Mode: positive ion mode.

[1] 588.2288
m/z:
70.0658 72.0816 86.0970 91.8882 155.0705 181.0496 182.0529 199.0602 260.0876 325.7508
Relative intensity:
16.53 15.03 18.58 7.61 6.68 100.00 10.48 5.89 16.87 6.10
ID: Ion formula probably C26H38NO14+. RT 157 s.
Fragment ions: 155.0705: C8H11O3+; 181.0496: C9H9O4+; 199.0602: C9H11O5+

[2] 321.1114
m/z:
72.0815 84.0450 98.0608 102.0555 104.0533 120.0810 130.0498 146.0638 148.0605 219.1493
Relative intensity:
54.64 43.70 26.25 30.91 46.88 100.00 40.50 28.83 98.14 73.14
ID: Likely formula C12H20N2O6S ([M+H]+, ion C12H21N2O6S+). RT 70 s.
Fragment ions: 72.0815: C4H10N+; 84.0450: C4H6NO+; 98.0608: C5H8NO+; 102.0555: C4H8NO2+; 104.0533: C4H10NS+; 120.0810: C8H10N+; 130.0498: C5H8NO3+; 146.0638: C6H12NOS+; 148.0605: C5H10NO4+
Possible structures for C12H20N2O6S [M+H]+ (probability): 18% CSCCC(NC(C)=O)C(=O)NC(CCC(=O)O)C(=O)O (in silico); 82% none of these

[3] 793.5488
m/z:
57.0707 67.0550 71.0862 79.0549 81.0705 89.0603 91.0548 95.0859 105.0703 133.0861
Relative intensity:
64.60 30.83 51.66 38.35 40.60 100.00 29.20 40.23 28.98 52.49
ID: By mass alone: 133.0861 C6H13O3+, 105.0703 C8H9+, 95.0859 C7H11+, 91.0548 C7H7+, 89.0603 C4H9O2+, 81.0705 C6H9+, 79.0549 C6H7+. RT 364 s.

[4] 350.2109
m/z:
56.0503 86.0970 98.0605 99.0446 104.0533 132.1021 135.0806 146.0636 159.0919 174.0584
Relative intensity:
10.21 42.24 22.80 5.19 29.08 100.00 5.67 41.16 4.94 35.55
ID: By mass alone: 135.0806 C9H11O+, 132.1021 C6H14NO2+, 99.0446 C5H7O2+, 98.0605 C5H8NO+, 86.0970 C5H12N+. Formula candidates: C15H32N3O4S+ (score 0.50, explains 84%). RT 177 s.

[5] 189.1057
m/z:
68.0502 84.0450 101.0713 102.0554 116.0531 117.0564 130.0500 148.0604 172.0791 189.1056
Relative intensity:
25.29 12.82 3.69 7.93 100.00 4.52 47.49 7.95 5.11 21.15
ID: Ion formula probably C8H17N2OS+. RT 30 s.
Fragment ions: 68.0502: C4H6N+; 84.0450: C4H6NO+; 116.0531: C5H10NS+ (C3H7NO lost); 172.0791: C8H14NOS+ (NH3 lost); 189.1056: C8H17N2OS+ (precursor)

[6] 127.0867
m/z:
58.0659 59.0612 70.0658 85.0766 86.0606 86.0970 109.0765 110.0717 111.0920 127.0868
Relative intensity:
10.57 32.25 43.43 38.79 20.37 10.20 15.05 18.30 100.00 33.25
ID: Likely formula C6H10N2O ([M+H]+, ion C6H11N2O+). RT 495 s.
Fragment ions: 58.0659: C3H8N+ (C3H3NO lost); 59.0612: C2H7N2+ (C4H4O lost); 70.0658: C4H8N+ (C2H3NO lost); 85.0766: C4H9N2+ (C2H2O lost); 86.0606: C4H8NO+ (C2H3N lost); 109.0765: C6H9N2+ (H2O lost); 127.0868: C6H11N2O+ (precursor)

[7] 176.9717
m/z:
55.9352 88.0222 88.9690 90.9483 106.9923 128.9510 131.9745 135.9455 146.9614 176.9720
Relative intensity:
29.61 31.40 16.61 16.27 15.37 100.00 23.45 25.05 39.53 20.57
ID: Likely inorganic or metal-containing ion. RT 228 s.

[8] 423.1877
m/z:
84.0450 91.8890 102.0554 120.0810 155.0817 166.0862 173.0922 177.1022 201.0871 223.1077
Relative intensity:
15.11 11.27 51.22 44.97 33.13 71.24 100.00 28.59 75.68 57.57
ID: Likely formula C19H26N4O7 ([M+H]+, ion C19H27N4O7+). RT 122 s.
Fragment ions: 84.0450: C4H6NO+; 102.0554: C4H8NO2+; 120.0810: C8H10N+; 155.0817: C7H11N2O2+; 166.0862: C9H12NO2+; 173.0922: C7H13N2O3+; 177.1022: C10H13N2O+; 201.0871: C8H13N2O4+; 223.1077: C11H15N2O3+

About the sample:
Organism: Homo sapiens
MS platform: Q Exactive
Study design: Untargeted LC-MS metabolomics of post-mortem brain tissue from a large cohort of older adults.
Material: brain tissue
Data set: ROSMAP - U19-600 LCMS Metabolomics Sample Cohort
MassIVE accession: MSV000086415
